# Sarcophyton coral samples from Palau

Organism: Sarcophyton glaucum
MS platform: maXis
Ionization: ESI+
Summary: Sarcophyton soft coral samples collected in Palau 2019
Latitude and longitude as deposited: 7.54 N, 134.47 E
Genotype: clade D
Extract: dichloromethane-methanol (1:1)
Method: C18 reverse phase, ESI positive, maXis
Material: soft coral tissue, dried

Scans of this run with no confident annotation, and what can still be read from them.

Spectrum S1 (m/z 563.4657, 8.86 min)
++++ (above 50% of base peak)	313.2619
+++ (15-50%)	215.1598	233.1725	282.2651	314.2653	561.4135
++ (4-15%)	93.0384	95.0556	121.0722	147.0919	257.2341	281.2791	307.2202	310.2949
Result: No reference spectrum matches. No confident formula.

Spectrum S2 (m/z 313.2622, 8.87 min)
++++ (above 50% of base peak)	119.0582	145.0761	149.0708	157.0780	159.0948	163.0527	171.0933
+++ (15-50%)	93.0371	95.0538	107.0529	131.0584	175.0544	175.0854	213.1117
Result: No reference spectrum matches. No confident formula.

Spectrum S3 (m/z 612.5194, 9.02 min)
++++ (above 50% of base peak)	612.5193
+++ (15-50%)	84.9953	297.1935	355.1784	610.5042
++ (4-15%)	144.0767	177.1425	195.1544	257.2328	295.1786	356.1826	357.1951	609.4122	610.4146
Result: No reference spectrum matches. No confident formula. Small ions: 144.0767 C5H10N3O2+.

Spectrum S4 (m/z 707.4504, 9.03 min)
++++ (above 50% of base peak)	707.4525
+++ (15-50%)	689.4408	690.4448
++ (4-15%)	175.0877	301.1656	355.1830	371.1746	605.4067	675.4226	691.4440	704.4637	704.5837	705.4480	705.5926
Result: Ion formula probably C41H64NaO8+.

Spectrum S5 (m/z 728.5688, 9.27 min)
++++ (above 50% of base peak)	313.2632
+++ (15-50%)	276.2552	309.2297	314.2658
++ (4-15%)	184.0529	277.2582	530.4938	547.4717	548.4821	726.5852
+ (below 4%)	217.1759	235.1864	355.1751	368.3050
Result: Ion formula probably C41H78NO9+.

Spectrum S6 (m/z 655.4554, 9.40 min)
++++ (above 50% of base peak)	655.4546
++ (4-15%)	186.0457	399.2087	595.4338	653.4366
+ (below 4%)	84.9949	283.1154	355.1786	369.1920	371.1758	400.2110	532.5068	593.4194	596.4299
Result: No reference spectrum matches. No confident formula. Losses from the precursor: C2H4O2 to 595.4338.

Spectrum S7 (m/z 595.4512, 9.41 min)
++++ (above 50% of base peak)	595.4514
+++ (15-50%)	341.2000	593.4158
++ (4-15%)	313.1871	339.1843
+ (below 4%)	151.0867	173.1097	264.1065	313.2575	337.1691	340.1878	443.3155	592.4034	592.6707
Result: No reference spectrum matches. No confident formula. Small ions: 151.0867 C8H11N2O+.

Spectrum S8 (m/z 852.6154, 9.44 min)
++++ (above 50% of base peak)	667.6039 [C45H79O3+]
+++ (15-50%)	665.5894	668.6071
++ (4-15%)	85.0679	128.1150	141.1399	169.1723	184.0522	425.2954	428.3105	666.5898	669.6129	850.5899	850.7364
Result: Ion formula probably C48H87NO9P+.

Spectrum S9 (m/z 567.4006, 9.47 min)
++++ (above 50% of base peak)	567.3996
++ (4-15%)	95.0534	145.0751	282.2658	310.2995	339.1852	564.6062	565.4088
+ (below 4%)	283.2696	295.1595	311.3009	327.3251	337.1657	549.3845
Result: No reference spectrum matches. No confident formula.

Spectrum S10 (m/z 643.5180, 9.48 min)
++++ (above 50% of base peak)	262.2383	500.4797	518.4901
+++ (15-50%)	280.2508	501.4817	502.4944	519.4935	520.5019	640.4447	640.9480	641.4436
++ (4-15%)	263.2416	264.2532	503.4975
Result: Ion formula probably C36H72N2O5P+. Another ion of the same compound would help confirm this.

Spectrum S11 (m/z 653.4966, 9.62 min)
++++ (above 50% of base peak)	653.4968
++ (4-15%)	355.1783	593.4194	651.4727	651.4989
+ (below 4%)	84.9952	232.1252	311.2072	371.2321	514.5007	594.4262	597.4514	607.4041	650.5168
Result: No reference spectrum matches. No confident formula.

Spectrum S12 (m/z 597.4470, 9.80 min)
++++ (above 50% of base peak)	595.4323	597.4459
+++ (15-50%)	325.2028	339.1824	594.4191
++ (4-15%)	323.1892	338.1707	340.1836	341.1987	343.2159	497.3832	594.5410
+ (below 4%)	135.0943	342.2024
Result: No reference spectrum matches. Ranked ion formulas (unconfirmed): C33H61N2O7+ (score 0.42, explains 47%).

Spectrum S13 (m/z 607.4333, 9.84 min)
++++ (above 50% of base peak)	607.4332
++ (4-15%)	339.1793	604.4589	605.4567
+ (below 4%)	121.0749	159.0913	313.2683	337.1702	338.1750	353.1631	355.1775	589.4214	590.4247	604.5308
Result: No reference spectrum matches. No confident formula. Losses from the precursor: H2O to 589.4214.

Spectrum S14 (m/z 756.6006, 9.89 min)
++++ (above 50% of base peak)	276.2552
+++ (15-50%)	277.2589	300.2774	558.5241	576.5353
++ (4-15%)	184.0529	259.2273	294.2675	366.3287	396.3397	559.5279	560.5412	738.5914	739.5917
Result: Ion formula probably C43H82NO9+. This scan alone may not settle the call.

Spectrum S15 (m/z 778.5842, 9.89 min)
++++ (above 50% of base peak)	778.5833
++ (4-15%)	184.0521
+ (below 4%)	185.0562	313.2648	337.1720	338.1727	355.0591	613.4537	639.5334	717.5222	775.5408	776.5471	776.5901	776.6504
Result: Ion formula probably C43H81NNaO9+. Another ion of the same compound would help confirm this.
